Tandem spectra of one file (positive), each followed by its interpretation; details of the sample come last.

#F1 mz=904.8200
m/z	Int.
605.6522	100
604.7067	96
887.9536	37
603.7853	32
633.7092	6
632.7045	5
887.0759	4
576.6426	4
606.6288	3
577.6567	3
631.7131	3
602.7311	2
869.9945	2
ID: Tentative composition C57H108NO6+. The selected precursor is its M+2 isotope peak. tR 71.1 min.

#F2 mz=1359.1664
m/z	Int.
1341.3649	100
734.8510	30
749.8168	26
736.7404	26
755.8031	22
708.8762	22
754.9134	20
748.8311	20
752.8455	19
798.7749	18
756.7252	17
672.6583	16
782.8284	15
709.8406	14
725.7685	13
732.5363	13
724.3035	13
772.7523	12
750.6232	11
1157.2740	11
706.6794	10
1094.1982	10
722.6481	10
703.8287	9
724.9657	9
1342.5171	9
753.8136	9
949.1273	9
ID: Tentative composition C94H152NO4+. This ion alone may not settle the call. Some main peaks are unassigned, so the spectrum may be mixed. tR 71.1 min.

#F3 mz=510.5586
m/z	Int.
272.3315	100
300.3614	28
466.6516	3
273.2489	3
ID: The ion is C34H72NO+. A better scan would help confirm this. Some main peaks are unassigned, so the spectrum may be mixed. tR 71.2 min.

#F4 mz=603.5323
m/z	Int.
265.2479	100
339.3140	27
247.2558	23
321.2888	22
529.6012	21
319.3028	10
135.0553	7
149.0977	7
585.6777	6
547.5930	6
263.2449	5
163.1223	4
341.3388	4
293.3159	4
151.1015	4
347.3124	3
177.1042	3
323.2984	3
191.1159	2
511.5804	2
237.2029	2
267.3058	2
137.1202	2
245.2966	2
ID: The ion is C39H71O4+. A better scan would help confirm this. tR 71.3 min.

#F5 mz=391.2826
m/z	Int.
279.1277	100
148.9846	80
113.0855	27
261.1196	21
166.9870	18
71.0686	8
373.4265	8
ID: Reads as siloxane background ion. A better scan would help confirm this. Estimated probability 0.93. tR 71.3 min.

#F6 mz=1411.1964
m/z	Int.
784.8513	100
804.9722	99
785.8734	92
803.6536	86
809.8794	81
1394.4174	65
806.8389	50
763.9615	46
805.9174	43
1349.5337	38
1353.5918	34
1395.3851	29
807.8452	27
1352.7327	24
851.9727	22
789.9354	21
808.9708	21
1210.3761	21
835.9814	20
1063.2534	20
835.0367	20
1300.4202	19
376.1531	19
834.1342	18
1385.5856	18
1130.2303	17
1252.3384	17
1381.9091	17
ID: Tentative composition C98H156NO4+. This ion alone may not settle the call. Some main peaks are unassigned, so the spectrum may be mixed. tR 71.4 min.

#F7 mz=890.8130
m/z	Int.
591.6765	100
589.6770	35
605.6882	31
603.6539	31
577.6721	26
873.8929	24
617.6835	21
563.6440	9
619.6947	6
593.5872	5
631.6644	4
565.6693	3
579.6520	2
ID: Tentative composition C56H108NO6+. tR 71.5 min.

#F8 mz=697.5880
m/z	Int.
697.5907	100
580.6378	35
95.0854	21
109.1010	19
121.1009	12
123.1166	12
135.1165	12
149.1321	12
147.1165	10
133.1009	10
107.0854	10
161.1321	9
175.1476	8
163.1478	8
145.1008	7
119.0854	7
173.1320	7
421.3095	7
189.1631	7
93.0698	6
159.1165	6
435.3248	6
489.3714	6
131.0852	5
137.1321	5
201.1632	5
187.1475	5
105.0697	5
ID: Fragments with one fitting formula: 173.1320 C13H17+, 163.1478 C12H19+, 161.1321 C12H17+, 159.1165 C12H15+, 149.1321 C11H17+, 147.1165 C11H15+, 145.1008 C11H13+, 137.1321 C10H17+, 135.1165 C10H15+, 133.1009 C10H13+, 131.0852 C10H11+, 123.1166 C9H15+, 121.1009 C9H13+, 119.0854 C9H11+, 109.1010 C8H13+, 107.0854 C8H11+, 105.0697 C8H9+, 95.0854 C7H11+, 93.0698 C7H9+. Formula: undetermined. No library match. tR 71.5 min.

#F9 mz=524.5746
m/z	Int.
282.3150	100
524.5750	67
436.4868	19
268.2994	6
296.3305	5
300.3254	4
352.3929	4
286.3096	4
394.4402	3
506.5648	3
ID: C35H74NO+; most likely C35H74NO as [M]+. No structure assigned. Estimated probability 0.76. tR 71.7 min.
Fragment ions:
  268.2994: C18H38N+
  282.3150: C19H40N+
  296.3305: C20H42N+
  300.3254: C19H42NO+
  436.4868: C30H62N+
  524.5750: C35H74NO+ precursor

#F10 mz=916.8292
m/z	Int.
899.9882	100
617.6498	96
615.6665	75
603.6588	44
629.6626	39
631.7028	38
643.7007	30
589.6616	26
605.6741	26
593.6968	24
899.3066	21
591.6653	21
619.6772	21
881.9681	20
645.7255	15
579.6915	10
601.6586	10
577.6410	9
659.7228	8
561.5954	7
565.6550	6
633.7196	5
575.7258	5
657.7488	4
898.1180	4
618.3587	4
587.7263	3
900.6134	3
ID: Tentative composition C58H110NO6+. Estimated probability 0.81. tR 71.7 min.
Fragment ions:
  561.5954: C39H77O+
  589.6616: C42H85+
  601.6586: C43H85+
  619.6772: C43H87O+
  629.6626: C44H85O+
  645.7255: C46H93+

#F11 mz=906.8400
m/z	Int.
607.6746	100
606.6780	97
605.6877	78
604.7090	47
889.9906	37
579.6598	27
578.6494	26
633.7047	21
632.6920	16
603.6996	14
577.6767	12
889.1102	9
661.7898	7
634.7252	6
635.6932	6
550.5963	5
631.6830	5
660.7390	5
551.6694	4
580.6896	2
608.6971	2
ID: Tentative composition C57H112NO6+. A better scan would help confirm this. tR 71.7 min.

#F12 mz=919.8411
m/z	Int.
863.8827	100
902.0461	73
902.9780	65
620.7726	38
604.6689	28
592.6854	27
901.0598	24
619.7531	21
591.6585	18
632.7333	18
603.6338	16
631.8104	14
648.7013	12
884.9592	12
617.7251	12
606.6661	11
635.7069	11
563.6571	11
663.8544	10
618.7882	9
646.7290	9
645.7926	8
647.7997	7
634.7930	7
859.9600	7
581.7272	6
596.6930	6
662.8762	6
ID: Tentative composition C57H111N2O6+. This ion alone may not settle the call. tR 71.8 min.

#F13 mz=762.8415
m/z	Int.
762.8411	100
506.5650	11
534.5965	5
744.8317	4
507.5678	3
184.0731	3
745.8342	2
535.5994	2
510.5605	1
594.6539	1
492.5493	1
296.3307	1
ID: [M]+ of C52H108NO; a weak lead is hexadecyl-hydroxy-dioctadecylazanium, CCCCCCCCCCCCCCCCCC[N+](O)(CCCCCCCCCCCCCCCC)CCCCCCCCCCCCCCCCCC or something close to it. Estimated probability 0.69. tR 71.9 min.
Fragment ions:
  296.3307: C20H42N+
  492.5493: C34H70N+
  506.5650: C35H72N+
  510.5605: C34H72NO+
  534.5965: C37H76N+
  594.6539: C40H84NO+
  744.8317: C52H106N+
  762.8411: C52H108NO+ precursor
Chance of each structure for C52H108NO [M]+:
  hexadecyl-hydroxy-dioctadecylazanium, CCCCCCCCCCCCCCCCCC[N+](O)(CCCCCCCCCCCCCCCC)CCCCCCCCCCCCCCCCCC 0.69
  other 0.31

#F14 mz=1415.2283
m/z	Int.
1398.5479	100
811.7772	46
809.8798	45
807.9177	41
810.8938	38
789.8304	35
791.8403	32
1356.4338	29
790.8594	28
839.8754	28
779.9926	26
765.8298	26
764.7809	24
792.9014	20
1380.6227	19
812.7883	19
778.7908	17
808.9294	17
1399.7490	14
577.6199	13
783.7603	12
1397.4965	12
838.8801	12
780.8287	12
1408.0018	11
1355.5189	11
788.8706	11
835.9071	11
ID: Tentative composition C98H160NO4+. This ion alone may not settle the call. Some main peaks are unassigned, so the spectrum may be mixed. tR 71.9 min.

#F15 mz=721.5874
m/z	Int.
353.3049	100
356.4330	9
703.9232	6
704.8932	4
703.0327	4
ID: Tentative composition C49H78NaO2+. A better scan would help confirm this. tR 71.9 min.

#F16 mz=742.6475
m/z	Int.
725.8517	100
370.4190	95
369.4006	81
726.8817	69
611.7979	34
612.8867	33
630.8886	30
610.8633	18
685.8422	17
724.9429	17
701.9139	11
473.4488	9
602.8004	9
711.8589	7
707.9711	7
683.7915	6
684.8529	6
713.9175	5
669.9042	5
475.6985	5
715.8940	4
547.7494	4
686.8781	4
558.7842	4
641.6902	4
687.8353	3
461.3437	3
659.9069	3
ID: The ion is C51H84NO2+. A better scan would help confirm this. Some main peaks are unassigned, so the spectrum may be mixed. tR 72.0 min.

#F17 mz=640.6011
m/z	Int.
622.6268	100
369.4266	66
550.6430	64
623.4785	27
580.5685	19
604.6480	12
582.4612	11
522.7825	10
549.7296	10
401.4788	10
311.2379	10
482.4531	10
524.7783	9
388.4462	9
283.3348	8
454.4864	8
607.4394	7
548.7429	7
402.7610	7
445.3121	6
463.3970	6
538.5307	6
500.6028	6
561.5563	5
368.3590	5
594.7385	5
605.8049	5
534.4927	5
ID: Tentative composition C43H78NO2+. A better scan would help confirm this. tR 72.1 min.

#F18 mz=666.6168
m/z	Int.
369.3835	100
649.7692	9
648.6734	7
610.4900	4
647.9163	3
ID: Tentative composition C45H80NO2+. A better scan would help confirm this. tR 72.1 min.

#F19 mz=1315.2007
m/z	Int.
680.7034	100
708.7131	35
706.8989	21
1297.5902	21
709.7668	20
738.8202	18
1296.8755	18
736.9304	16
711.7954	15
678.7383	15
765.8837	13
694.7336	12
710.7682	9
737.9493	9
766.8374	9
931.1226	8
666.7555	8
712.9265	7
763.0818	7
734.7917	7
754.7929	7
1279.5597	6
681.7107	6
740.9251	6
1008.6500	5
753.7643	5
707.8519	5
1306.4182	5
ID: Tentative composition C90H156NO4+. This ion alone may not settle the call. Some main peaks are unassigned, so the spectrum may be mixed. tR 72.2 min.

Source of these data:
Sample origin: Homo sapiens
Mass spectrometer: LTQ Orbitrap Velos
Study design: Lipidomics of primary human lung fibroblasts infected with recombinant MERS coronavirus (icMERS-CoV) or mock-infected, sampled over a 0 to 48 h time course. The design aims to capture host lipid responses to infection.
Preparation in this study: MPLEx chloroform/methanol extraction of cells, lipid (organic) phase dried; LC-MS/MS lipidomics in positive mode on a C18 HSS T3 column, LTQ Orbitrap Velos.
Treatment: icMERS-CoV infection
Method: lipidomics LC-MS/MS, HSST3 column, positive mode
Material: primary lung fibroblasts
Time: 24 h
Data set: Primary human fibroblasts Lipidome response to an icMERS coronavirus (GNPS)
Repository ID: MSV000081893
